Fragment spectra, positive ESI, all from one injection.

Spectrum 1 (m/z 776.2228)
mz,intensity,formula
80.056,147,
89.060,999,C4H9O2+
90.064,109,
102.069,375,
113.059,125,
117.090,226,C6H13O2+
124.081,184,
131.067,285,
133.085,839,C6H13O3+
146.094,303,
155.098,154,
168.108,129,
175.092,116,
177.113,717,C8H17O4+
199.129,363,
221.139,391,C10H21O5+
243.151,356,
265.164,194,C12H25O6+
276.159,95,C16H22NO3+
283.184,122,
774.235,100,
774.698,153,
Call: Ion formula probably C32H42NO21+. This scan alone may not settle the call. Confidence 0.70. Observed at 4.2 min.

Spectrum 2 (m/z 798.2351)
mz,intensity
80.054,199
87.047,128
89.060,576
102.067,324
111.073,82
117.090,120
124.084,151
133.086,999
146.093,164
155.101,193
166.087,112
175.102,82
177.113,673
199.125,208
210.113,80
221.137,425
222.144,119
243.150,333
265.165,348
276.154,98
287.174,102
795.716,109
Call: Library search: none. Formula: undetermined. Fragments with one fitting formula: 166.087 C9H12NO2+, 89.060 C4H9O2+. Observed at 4.2 min.

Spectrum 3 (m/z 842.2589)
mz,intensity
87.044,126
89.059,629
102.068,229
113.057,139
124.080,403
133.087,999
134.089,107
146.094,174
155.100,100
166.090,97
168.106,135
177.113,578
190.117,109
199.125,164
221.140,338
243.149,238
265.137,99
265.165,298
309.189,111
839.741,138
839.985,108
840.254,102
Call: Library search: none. Formula: undetermined. Fragments with one fitting formula: 89.059 C4H9O2+, 87.044 C4H7O2+. Observed at 4.2 min.

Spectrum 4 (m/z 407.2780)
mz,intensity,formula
131.085,56,C10H11+
167.107,61,C10H15O2+
199.144,61,
213.164,187,C16H21+
243.136,269,
244.138,61,
245.152,59,C16H21O2+
291.215,59,
307.246,151,
308.251,62,
325.253,56,C23H33O+ (loss of CH6O4)
335.238,264,C24H31O+ (loss of H8O4)
336.229,61,
353.211,79,
353.246,999,C24H33O2+ (loss of 3 H2O)
354.202,79,
354.250,316,
371.256,542,
372.251,168,
389.267,665,C24H37O4+ (loss of H2O)
390.271,243,
407.279,235,precursor
Call: The ion is C24H39O5+. This scan alone may not settle the call. Confidence 0.97. Observed at 4.2 min.

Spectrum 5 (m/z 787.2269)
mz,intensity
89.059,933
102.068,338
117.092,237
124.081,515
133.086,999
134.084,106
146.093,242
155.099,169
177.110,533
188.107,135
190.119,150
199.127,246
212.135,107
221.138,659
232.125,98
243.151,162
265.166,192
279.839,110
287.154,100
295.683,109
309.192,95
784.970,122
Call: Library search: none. Formula: undetermined. Fragments with one fitting formula: 133.086 C6H13O3+, 117.092 C6H13O2+, 89.059 C4H9O2+. Observed at 4.2 min.

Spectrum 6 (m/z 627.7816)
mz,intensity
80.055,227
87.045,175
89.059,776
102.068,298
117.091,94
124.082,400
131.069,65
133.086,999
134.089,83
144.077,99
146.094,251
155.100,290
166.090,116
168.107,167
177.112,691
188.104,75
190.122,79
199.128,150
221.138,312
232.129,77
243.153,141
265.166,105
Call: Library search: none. Formula: undetermined. Fragments with one fitting formula: 133.086 C6H13O3+, 89.059 C4H9O2+, 87.045 C4H7O2+. Observed at 4.2 min.

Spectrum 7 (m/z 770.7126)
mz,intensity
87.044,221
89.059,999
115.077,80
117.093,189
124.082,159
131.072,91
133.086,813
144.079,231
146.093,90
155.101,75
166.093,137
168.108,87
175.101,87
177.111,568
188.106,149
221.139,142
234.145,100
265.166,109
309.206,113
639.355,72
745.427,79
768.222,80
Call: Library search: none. Formula: undetermined. Fragments with one fitting formula: 89.059 C4H9O2+, 87.044 C4H7O2+. Observed at 4.2 min.

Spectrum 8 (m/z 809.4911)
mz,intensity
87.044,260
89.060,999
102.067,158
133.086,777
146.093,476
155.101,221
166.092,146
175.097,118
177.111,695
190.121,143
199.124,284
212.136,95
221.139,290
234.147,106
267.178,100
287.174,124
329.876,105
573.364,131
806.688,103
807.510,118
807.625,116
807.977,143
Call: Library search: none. Formula: undetermined. Fragments with one fitting formula: 133.086 C6H13O3+, 89.060 C4H9O2+, 87.044 C4H7O2+. Observed at 4.2 min.

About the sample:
Species: Homo sapiens
Mass spectrometer: impact
Sample: time: day 18; clinical group: healthy; method: C18 reverse phase, ESI positive, Maxis Impact HD; extract: ethanol-water (9:1); material: feces
Data set: Malawi Legume Study
Keywords: Stool, metabolomics
MassIVE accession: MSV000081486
